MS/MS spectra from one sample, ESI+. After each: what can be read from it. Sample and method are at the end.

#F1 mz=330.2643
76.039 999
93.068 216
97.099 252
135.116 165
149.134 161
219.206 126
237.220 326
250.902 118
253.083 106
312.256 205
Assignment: Tentatively 3-hydroxyhexadecanoyl glycine, CCCCCCCCCCCCCC(O)CC(=O)NCC(=O)O or a related isomer (C18H35NO4, [M+H]+). It comes off at 4.9 min.
Chance of each structure for C18H35NO4 [M+H]+: 3-hydroxyhexadecanoyl glycine, CCCCCCCCCCCCCC(O)CC(=O)NCC(=O)O: 0.31; other: 0.69
Fragment ions: m/z 76.039 C2H6NO2+; m/z 135.116 C10H15+ loss of C8H21NO4; m/z 237.220 C16H29O+ loss of C2H7NO3

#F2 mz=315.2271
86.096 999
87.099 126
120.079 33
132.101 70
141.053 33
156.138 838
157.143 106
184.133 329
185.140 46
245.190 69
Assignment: Tentative composition C16H31N2O4+. Likely class: Carboxylic acids and derivatives. It comes off at 3.1 min.
Chance of each structure for C16H30N2O4 [M+H]+: CCCC(=O)NC(CC(C)C)C(=O)NC(CC(C)C)C(=O)O: 0.29; CCCCCCC(=O)NC(C)C(=O)NC(CC(C)C)C(=O)O (in silico): 0.03; other: 0.68
Fragment ions: m/z 86.096 C5H12N+; m/z 132.101 C6H14NO2+ loss of C10H17NO2; m/z 156.138 C9H18NO+ loss of C7H13NO3; m/z 184.133 C10H18NO2+ loss of C6H13NO2

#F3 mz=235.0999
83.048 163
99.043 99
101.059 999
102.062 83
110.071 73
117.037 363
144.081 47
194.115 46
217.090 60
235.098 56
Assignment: Ion C10H19O4S+, likely [M+H]+ of C10H18O4S; structure open. It comes off at 1.9 min.
Fragment ions: m/z 83.048 C5H7O+ loss of C5H12O3S; m/z 99.043 C5H7O2+ loss of C5H12O2S; m/z 101.059 C5H9O2+ loss of C5H10O2S; m/z 117.037 C5H9OS+ loss of C5H10O3; m/z 235.098 C10H19O4S+ (precursor)

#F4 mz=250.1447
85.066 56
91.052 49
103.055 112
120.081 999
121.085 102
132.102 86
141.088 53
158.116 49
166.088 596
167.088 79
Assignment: Tentative composition C14H20NO3+. This scan alone may not settle the call. It comes off at 3.1 min.
Fragment ions: m/z 85.066 C5H9O+ loss of C9H11NO2; m/z 120.081 C8H10N+ loss of C6H10O3; m/z 132.102 C6H14NO2+ loss of C8H6O

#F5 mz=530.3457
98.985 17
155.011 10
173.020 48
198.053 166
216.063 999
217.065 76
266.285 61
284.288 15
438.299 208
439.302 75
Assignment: Formula candidates: C29H49NNaO6+ (96% of fragment height). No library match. It comes off at 4.3 min.

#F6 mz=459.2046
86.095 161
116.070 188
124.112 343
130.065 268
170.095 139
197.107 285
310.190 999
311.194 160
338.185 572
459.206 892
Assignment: Small ions: 130.065 C9H8N+, 124.112 C8H14N+, 116.070 C5H10NO2+, 86.095 C5H12N+. Often a marker: 130.065 (indole methylene), 86.095 (leucine or isoleucine immonium); isomers are possible. No confident formula. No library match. It comes off at 3.0 min.

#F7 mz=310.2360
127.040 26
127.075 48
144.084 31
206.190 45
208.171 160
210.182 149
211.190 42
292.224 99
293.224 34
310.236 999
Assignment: Tentative composition C18H32NO3+. This scan alone may not settle the call. It comes off at 3.4 min.

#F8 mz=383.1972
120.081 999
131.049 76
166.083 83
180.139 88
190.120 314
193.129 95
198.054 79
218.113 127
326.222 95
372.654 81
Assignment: Ion C22H27N2O4+, likely [M+H]+ of C22H26N2O4; structure open. It comes off at 3.3 min.
Chance of each structure for C22H26N2O4 [M+H]+: CCCC(=O)NC(Cc1ccccc1)C(=O)NC(Cc1ccccc1)C(=O)O: 0.06; CC(C)C(=O)NC(Cc1ccccc1)C(=O)NC(Cc1ccccc1)C(=O)O (in silico): 0.05; CCCC(NC(=O)Cc1ccccc1)C(=O)NC(Cc1ccccc1)C(=O)O: 0.05; other: 0.84
Fragment ions: m/z 120.081 C8H10N+; m/z 131.049 C9H7O+; m/z 180.139 C11H18NO+; m/z 198.054 C12H8NO2+ loss of C10H19NO2

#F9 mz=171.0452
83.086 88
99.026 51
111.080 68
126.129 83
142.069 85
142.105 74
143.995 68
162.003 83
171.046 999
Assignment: Composition C6H12NaO2S+; not identified further. Another ion of the same compound would help confirm this. It comes off at 1.3 min.

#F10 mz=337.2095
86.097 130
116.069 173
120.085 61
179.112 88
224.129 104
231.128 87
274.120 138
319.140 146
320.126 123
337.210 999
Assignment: Tentative composition C16H30N2NaO4+. Another ion of the same compound would help confirm this. It comes off at 3.1 min.

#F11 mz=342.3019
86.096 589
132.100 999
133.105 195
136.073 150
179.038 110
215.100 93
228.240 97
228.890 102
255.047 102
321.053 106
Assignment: Composition C20H40NO3+; not identified further. Much of the strong signal is not assigned to this ion. It comes off at 6.0 min.

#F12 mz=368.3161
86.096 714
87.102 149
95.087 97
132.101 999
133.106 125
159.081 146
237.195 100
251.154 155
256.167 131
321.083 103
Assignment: Ion C22H42NO3+, likely [M+H]+ of C22H41NO3; structure open. It comes off at 6.1 min.
Fragment ions: m/z 86.096 C5H12N+; m/z 132.101 C6H14NO2+

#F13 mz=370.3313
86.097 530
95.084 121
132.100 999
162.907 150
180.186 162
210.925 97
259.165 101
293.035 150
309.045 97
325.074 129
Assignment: Composition C22H44NO3+; not identified further. Much of the strong signal is not assigned to this ion. It comes off at 6.7 min.

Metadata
Species named by the depositors: Homo sapiens
Instrument: maXis
Material: culture supernatant
Method: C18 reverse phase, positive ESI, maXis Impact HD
Medium: tryptic soy broth
Extract: SPE, 100% methanol elution
Setting: anaerobic
Project: HMP cultures full set
